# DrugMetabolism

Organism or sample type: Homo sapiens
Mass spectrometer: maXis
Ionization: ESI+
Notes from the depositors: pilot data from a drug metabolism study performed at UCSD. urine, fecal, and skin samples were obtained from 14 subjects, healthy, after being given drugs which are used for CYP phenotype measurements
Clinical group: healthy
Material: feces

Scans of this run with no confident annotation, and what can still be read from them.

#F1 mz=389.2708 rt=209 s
strong (>30%): 353.248 [C24H33O2+ (2 H2O lost)] 371.261 389.271 [precursor]
medium (5-30%): 171.121 201.133 209.133 [C16H17+] 227.144 [C16H19O+] 235.148 245.151 [C16H21O2+] 253.157 271.163 297.184 317.226 [C24H29+ (H8O4 lost)] 335.235 [C24H31O+ (3 H2O lost)] 354.253 372.264
weak (<5%): 148.114 355.259
Interpretation: [M+H-H2O]+ of C24H38O5; best candidate, uncertain: 7-Ketodeoxycholic acid, CC(CCC(=O)O)C1CCC2C3C(=O)CC4CC(O)CCC4(C)C3CC(O)C12C. Likely class: Steroids and steroid derivatives. Estimated probability 0.68.
Ranked candidates: 0.68 7-Ketodeoxycholic acid, CC(CCC(=O)O)C1CCC2C3C(=O)CC4CC(O)CCC4(C)C3CC(O)C12C as [M+H-H2O]+; 0.04 CC(CCC(=O)O)C1CCC2C3=CCC4CC(O)CCC4(C)C3=CC(O)C21C as [M+H]+; 0.28 other

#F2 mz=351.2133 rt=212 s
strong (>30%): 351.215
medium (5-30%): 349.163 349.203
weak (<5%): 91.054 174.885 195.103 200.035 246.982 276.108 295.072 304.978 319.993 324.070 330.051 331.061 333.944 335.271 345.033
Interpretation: Tentative composition C20H31O5+. This scan alone may not settle the call.

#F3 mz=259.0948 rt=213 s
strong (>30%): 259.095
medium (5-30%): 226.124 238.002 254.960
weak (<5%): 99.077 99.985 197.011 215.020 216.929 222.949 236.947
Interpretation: Tentative composition C13H16NaO4+. This scan alone may not settle the call.

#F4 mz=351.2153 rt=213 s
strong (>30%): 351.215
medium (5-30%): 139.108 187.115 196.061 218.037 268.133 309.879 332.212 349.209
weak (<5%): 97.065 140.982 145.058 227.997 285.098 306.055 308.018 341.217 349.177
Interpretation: Tentative composition C20H31O5+. This scan alone may not settle the call.

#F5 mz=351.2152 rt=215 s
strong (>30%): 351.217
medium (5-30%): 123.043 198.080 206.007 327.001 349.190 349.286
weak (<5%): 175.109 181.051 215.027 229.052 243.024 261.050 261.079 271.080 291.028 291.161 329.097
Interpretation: Tentative composition C20H31O5+. This scan alone may not settle the call.

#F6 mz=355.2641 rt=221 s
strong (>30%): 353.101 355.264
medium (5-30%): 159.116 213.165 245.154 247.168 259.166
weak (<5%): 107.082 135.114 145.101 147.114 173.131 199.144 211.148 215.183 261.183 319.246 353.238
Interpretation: Composition C24H35O2+; not identified further. This scan alone may not settle the call.

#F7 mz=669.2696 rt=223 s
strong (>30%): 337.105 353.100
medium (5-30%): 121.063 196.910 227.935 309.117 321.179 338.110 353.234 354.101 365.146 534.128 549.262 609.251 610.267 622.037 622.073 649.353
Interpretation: Neutral losses: C2H4O2 to 609.251.

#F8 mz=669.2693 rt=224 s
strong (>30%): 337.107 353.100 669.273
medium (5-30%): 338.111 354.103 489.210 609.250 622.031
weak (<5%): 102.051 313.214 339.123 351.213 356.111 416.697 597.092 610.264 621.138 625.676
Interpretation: Neutral losses: C2H4O2 to 609.250. Tentative formulas, best first: C32H45O15+ 0.09.

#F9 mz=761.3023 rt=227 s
strong (>30%): 299.139 475.172 476.170
medium (5-30%): 81.066 211.096 229.128 [C9H17N4O3+] 233.086 [C7H13N4O5+] 300.146 327.041 404.733 412.481 477.186 526.999 555.040 583.252 615.406 618.802 624.925
Interpretation: [M+H]+ of C39H44N4O12; a weak lead is Bilirubin glucuronide, C=CC1=C(C)C(=Cc2[nH]c(Cc3[nH]c(C=C4NC(=O)C(C)=C4C=C)c(C)c3CCC(=O)O)c(CCC(=O)OC3OC(C(=O)O)C(O)C(O)C3O)c2C)NC1=O or something close to it. Likely class: Tetrapyrroles and derivatives. This scan alone may not settle the call. Estimated probability 0.52.
Ranked candidates for C39H44N4O12 [M+H]+: 0.19 Bilirubin glucuronide, C=CC1=C(C)C(=Cc2[nH]c(Cc3[nH]c(C=C4NC(=O)C(C)=C4C=C)c(C)c3CCC(=O)O)c(CCC(=O)OC3OC(C(=O)O)C(O)C(O)C3O)c2C)NC1=O; 0.17 mono(glucosyluronic acid)bilirubin, C=CC1=C(C)C(=Cc2[nH]c(Cc3[nH]c(C=C4NC(=O)C(C)=C4C=C)c(C)c3CCC(=O)OC3OC(C(=O)O)C(O)C(O)C3O)c(CCC(=O)O)c2C)NC1=O; 0.64 other

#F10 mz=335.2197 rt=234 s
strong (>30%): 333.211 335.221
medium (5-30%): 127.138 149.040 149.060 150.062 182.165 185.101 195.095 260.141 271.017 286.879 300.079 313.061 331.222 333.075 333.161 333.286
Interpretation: Tentative composition C18H32NaO4+. This scan alone may not settle the call.

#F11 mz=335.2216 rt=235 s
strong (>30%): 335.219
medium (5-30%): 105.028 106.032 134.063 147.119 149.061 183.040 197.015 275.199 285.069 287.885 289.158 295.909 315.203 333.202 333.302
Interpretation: Tentative composition C18H32NaO4+. This scan alone may not settle the call.

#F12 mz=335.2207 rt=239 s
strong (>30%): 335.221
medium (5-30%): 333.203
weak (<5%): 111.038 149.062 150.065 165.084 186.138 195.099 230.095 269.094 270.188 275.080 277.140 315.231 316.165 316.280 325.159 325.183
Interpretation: Tentative composition C18H32NaO4+. This scan alone may not settle the call.

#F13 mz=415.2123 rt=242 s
strong (>30%): 119.084 [C9H11+]
medium (5-30%): 91.033 111.042 120.088 121.100 [C9H13+] 129.051 131.025 135.080 [C9H11O+] 236.084 247.086 271.932 282.121 322.027 333.224 355.167 413.233 413.278 415.216
Interpretation: C24H31O6+; most likely C24H30O6 as [M+H]+. No structure assigned. Estimated probability 0.76.

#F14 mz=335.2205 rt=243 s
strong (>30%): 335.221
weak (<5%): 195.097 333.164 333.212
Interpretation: Tentative composition C18H32NaO4+. This scan alone may not settle the call.

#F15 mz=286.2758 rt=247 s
strong (>30%): 268.263 [C17H34NO+ (H2O lost)]
medium (5-30%): 111.080 [C7H11O+] 197.188 [C13H25O+ (C4H11NO lost)] 209.028 238.257 261.112 269.266
weak (<5%): 97.094 121.102 [C9H13+] 230.030 237.882 245.048 251.265 267.277
Interpretation: Composition C17H36NO2+; not identified further. This scan alone may not settle the call. Estimated probability 0.95.

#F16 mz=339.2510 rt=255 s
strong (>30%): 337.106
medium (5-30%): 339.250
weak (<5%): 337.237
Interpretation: Tentative composition C18H36NaO4+. This scan alone may not settle the call. Much of the strong signal is not assigned to this ion.

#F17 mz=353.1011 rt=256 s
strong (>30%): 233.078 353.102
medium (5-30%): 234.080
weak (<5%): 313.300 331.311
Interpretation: C18H18NaO6+; most likely C18H18O6 as [M+Na]+. No structure assigned. This scan alone may not settle the call. Estimated probability 0.84.
Ranked candidates for C18H18O6 [M+Na]+: 0.18 O=C(OCCOCCOC(=O)c1ccccc1O)c1ccccc1 (in silico); 0.82 other

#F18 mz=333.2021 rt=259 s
strong (>30%): 149.059 [C9H9O2+] 333.205 [precursor]
medium (5-30%): 83.081 97.095 105.028 151.056 158.071 174.968 233.086 255.225 263.072 267.075 285.227 291.067 301.109 302.925 331.117 331.213
Interpretation: Tentative composition C20H29O4+. This scan alone may not settle the call. Estimated probability 0.69.

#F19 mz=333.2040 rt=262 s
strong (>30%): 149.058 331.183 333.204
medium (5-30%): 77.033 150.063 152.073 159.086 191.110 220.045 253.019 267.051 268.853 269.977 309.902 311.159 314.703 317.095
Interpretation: Tentative composition C20H29O4+. This scan alone may not settle the call.

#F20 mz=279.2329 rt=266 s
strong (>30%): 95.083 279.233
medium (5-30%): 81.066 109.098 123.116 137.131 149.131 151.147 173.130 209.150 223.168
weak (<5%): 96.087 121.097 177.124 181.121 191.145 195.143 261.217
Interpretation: Composition C18H31O2+; not identified further. This scan alone may not settle the call.

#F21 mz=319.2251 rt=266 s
strong (>30%): 301.215 [C20H29O2+ (H2O lost)] 319.225 [precursor]
medium (5-30%): 149.038 302.213
weak (<5%): 151.067 165.128 [C11H17O+] 180.943 311.117
Interpretation: Tentative composition C20H31O3+. Estimated probability 0.71.

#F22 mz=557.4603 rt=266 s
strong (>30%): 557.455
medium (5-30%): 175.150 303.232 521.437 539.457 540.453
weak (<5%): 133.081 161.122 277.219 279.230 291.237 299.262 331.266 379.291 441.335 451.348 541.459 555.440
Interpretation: Tentative composition C36H61O4+. This scan alone may not settle the call.

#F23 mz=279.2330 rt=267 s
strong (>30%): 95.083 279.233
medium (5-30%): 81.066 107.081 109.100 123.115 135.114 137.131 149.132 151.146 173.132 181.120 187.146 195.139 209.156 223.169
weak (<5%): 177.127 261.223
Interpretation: Composition C18H31O2+; not identified further.

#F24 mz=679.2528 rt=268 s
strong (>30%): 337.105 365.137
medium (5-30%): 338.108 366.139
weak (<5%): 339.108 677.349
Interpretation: Tentative composition C38H40NaO10+. This ion alone may not settle the call. Estimated probability 0.53.

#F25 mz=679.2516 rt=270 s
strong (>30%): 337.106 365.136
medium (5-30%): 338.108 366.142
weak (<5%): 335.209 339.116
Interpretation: Tentative composition C38H40NaO10+. This ion alone may not settle the call. Estimated probability 0.56.
